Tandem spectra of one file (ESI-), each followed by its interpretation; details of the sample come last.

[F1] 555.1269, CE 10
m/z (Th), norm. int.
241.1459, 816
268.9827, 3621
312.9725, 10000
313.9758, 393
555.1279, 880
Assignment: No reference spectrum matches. Formula: undetermined.

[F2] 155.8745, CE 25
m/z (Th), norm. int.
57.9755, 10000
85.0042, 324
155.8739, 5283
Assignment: Likely inorganic or metal-containing ion. Estimated probability 0.80.

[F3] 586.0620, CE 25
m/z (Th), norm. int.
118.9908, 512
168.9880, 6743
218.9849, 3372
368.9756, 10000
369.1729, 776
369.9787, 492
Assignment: Likely inorganic or metal-containing ion. Estimated probability 0.80.

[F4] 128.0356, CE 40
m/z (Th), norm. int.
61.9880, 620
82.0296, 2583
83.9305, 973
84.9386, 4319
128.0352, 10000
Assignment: Ion formula C5H6NO3-; adduct and structure open.

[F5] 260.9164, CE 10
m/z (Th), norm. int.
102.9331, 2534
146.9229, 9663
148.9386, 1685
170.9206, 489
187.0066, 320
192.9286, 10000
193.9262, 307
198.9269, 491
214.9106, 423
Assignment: Likely inorganic or metal-containing ion. Estimated probability 0.80.

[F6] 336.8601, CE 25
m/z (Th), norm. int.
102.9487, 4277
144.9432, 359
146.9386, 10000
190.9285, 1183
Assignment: Likely inorganic or metal-containing ion. Estimated probability 0.80.

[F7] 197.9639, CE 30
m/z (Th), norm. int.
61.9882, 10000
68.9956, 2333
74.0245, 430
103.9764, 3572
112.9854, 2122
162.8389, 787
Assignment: Probably not a sample metabolite as such: salt cluster ion, C2NO5F3Na-. Estimated probability 0.97.

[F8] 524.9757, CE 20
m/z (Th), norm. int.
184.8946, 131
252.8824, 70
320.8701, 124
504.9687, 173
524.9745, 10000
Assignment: Likely inorganic or metal-containing ion. This scan alone may not settle the call. Estimated probability 0.78.

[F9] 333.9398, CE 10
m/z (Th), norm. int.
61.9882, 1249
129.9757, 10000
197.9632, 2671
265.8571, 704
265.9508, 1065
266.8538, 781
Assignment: Probably not a sample metabolite as such: salt cluster ion, C4H4NO11Na4-. This scan alone may not settle the call. Estimated probability 0.93.

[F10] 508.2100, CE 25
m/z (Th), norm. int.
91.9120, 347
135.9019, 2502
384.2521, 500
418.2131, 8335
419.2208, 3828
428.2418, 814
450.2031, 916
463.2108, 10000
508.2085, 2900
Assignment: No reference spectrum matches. Candidate ion formulas, none certain: C25H35NO8P- (80% of fragment height).

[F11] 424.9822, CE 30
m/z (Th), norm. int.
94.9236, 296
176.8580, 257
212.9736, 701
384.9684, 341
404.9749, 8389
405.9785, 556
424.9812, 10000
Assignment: Likely inorganic or metal-containing ion. Estimated probability 0.80.

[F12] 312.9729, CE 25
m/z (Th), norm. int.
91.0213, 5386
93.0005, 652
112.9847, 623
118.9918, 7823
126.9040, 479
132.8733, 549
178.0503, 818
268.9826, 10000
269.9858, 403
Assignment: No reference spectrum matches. Candidate ion formulas, none certain: C8H10ClN2O5S2- (68% of fragment height). Neutral losses: CO2 to 268.9826.

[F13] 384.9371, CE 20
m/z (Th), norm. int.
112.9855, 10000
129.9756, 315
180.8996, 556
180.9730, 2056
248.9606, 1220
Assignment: Probably not a sample metabolite as such: salt cluster ion, C6O6F9Na2-. Estimated probability 0.96.

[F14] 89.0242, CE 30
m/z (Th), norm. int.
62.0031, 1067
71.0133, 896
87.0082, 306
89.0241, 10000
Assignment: [M-H]- of C3H6O3; best candidate, uncertain: Lactic acid, CC(O)C(=O)O.

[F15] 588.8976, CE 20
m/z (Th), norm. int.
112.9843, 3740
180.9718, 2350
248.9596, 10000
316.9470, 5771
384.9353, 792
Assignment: Likely inorganic or metal-containing ion. Estimated probability 0.80.

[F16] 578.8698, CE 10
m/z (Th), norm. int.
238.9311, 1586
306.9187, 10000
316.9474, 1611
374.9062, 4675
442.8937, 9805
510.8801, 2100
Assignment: Likely inorganic or metal-containing ion. Estimated probability 0.80.

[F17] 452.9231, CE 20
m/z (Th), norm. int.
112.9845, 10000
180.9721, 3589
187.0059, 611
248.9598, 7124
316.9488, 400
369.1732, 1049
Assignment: Likely inorganic or metal-containing ion. Estimated probability 0.80.

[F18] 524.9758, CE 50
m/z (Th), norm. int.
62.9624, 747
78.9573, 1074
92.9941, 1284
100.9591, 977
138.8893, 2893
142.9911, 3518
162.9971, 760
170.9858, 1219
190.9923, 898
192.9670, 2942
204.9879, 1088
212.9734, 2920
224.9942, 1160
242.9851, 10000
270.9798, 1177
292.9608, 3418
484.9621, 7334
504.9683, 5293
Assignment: Likely inorganic or metal-containing ion. Estimated probability 0.80.

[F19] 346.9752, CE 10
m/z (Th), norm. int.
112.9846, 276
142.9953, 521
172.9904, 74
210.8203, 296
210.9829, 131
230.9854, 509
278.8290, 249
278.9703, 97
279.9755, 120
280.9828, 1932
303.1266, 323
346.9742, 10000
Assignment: Likely inorganic or metal-containing ion. This scan alone may not settle the call. Estimated probability 0.78.

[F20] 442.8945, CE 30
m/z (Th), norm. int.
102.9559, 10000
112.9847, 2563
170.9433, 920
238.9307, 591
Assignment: Likely inorganic or metal-containing ion. Estimated probability 0.80.

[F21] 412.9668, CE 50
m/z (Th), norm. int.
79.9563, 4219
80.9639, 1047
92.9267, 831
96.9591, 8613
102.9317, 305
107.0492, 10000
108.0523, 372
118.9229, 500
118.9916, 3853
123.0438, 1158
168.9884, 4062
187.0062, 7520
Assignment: Likely inorganic or metal-containing ion. This scan alone may not settle the call. Estimated probability 0.75.

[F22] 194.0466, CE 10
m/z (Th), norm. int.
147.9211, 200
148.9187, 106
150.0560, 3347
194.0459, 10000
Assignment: [M-H]- of C9H9NO4; best candidate, uncertain: Salicyluric acid, O=C(O)CNC(=O)c1ccccc1O. Estimated probability 0.56.
Peak formulas, by exact mass: 194.0459 precursor; 150.0560 C8H8NO2- (loss of CO2)
Candidates for C9H9NO4 [M-H]-, with the chance of each: Salicyluric acid, O=C(O)CNC(=O)c1ccccc1O 56%; other 44%

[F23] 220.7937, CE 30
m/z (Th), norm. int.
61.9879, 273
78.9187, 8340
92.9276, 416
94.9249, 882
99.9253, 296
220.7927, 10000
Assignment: Likely inorganic or metal-containing ion. Estimated probability 0.80.

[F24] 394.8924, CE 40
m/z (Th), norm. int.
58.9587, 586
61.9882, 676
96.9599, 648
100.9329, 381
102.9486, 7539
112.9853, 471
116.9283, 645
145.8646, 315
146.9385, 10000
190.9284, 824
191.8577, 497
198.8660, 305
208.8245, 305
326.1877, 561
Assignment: Likely inorganic or metal-containing ion. Estimated probability 0.80.

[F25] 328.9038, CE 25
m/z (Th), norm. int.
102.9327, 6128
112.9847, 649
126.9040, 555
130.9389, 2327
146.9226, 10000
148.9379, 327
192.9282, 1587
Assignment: Likely inorganic or metal-containing ion. Estimated probability 0.80.

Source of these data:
Study organism: Homo sapiens
Dataset: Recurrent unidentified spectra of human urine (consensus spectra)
